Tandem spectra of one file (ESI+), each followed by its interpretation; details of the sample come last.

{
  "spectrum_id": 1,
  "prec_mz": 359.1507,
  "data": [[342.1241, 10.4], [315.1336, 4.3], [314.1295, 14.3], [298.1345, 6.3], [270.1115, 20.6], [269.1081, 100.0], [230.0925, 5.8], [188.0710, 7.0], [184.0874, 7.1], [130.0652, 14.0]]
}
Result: Tentative composition C21H19N4O2+. Retention time: 8.7 min.
Fragment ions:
m/z 342.1241 C21H16N3O2+ (NH3 lost)
m/z 314.1295 C20H16N3O+ (CH3NO lost)
m/z 298.1345 C20H16N3+ (CH3NO2 lost)
m/z 269.1081 C19H13N2+ (C2H6N2O2 lost)
m/z 230.0925 C12H12N3O2+ (C9H7N lost)
m/z 188.0710 C11H10NO2+ (C10H9N3 lost)
m/z 184.0874 C11H10N3+ (C10H9NO2 lost)
m/z 130.0652 C9H8N+

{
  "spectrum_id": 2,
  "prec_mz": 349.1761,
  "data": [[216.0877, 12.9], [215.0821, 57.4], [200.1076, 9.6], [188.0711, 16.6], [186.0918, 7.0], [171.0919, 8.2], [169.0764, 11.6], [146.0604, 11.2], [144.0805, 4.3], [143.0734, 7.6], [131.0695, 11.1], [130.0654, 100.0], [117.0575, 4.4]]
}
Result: Tentative formulas, best first: C18H25N2O5+ (score 0.68, explains 92%). Top candidate: [M+H]+ of C18H24N2O5. If C18H25N2O5+: main product ions: 215.0821 C12H11N2O2+, 200.1076 C13H14NO+, 188.0711 C11H10NO2+, 186.0918 C12H12NO+, 171.0919 C11H11N2+, 169.0764 C11H9N2+, 146.0604 C9H8NO+, 144.0805 C10H10N+, 130.0654 C9H8N+. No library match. Retention time: 8.7 min.

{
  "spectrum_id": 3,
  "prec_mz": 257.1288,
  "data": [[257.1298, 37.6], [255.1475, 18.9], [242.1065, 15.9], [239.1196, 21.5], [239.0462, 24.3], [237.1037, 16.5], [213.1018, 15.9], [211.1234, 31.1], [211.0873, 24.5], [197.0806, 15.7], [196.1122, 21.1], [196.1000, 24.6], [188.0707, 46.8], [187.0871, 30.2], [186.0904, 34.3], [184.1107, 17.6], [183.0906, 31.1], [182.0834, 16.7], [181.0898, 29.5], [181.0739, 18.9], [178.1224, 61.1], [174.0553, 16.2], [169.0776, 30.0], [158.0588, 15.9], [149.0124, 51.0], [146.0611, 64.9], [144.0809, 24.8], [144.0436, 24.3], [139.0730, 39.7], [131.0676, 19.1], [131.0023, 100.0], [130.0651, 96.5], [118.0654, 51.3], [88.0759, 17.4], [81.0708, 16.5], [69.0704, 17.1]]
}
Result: Tentative composition C15H17N2O2+. Retention time: 8.7 min.

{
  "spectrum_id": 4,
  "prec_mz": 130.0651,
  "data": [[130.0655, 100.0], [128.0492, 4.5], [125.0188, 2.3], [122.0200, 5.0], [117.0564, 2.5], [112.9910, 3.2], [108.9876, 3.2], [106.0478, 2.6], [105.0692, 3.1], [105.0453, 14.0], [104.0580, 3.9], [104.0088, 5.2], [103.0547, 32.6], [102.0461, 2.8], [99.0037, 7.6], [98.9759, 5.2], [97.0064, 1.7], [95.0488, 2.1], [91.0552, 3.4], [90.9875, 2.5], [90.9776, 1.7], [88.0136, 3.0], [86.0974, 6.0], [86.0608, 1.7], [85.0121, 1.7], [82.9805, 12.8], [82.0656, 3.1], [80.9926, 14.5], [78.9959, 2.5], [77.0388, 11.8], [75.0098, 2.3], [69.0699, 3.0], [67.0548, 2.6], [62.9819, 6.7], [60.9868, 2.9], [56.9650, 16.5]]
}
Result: Composition C9H8N+; not identified further. Retention time: 8.8 min.

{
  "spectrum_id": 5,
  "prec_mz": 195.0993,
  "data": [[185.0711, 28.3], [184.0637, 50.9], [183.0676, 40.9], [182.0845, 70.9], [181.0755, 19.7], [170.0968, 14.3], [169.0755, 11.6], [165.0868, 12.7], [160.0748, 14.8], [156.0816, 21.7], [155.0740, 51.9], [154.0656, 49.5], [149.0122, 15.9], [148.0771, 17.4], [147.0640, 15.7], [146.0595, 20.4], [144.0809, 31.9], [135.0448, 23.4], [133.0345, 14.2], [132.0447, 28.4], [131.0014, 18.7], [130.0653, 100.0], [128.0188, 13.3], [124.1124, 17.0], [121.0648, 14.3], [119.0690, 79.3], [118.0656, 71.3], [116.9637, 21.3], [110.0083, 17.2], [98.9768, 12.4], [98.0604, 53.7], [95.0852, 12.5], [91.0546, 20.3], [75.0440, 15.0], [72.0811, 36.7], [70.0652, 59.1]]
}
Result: By mass alone: 118.0656 C8H8N+, 95.0852 C7H11+, 75.0440 C3H7O2+, 72.0811 C4H10N+, 70.0652 C4H8N+. Often a marker: 70.0652 (proline immonium); isomers are possible. Formula: undetermined. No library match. Retention time: 8.8 min.

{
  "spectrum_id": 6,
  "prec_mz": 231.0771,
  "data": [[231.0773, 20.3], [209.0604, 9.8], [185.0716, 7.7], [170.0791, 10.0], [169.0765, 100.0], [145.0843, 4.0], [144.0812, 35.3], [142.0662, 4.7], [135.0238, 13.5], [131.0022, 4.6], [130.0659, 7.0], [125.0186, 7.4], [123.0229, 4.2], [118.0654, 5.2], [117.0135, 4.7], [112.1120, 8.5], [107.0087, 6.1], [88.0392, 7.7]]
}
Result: Tentative composition C12H11N2O3+. Retention time: 8.9 min.
Fragment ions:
m/z 231.0773 C12H11N2O3+ precursor
m/z 185.0716 C11H9N2O+ (CH2O2 lost)
m/z 169.0765 C11H9N2+ (CH2O3 lost)
m/z 144.0812 C10H10N+ (C2HNO3 lost)
m/z 142.0662 C10H8N+ (C2H3NO3 lost)
m/z 130.0659 C9H8N+ (C3H3NO3 lost)
m/z 118.0654 C8H8N+ (C4H3NO3 lost)
m/z 88.0392 C3H6NO2+ (C9H5NO lost)

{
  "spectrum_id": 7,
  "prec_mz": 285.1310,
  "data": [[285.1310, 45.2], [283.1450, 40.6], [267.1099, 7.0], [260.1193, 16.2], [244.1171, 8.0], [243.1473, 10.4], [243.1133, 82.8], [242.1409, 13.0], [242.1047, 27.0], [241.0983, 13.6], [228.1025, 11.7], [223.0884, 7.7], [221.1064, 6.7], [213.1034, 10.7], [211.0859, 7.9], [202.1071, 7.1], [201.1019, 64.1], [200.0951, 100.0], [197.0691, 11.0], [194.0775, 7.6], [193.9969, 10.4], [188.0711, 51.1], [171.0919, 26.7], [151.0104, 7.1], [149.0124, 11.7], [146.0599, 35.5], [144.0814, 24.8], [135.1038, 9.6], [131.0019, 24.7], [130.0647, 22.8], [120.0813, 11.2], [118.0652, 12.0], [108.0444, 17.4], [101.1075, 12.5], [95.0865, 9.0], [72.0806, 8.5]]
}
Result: Likely calcium adduct ion: CaC12H25N2OS+. Retention time: 9.0 min.

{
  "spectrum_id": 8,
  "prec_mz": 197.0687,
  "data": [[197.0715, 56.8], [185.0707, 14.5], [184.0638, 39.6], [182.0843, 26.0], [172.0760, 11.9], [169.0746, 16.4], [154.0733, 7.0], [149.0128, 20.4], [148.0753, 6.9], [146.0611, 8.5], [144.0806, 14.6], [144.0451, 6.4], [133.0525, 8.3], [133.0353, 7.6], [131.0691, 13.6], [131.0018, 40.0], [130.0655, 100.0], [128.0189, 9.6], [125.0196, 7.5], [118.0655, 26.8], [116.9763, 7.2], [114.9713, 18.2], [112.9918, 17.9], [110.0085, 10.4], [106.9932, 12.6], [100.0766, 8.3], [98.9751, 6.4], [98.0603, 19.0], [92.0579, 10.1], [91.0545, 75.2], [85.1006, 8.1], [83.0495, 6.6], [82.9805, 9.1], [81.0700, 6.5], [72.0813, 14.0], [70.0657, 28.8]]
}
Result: Ion C12H9N2O+, likely [M+H]+ of C12H8N2O; structure open. Retention time: 9.0 min.

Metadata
Mass spectrometer: maXis
Preparation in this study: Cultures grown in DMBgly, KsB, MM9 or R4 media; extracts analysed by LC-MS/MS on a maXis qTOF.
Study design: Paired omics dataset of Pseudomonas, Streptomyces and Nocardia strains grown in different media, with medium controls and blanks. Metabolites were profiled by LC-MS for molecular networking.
Run type: medium control
Medium: DMBgly
Data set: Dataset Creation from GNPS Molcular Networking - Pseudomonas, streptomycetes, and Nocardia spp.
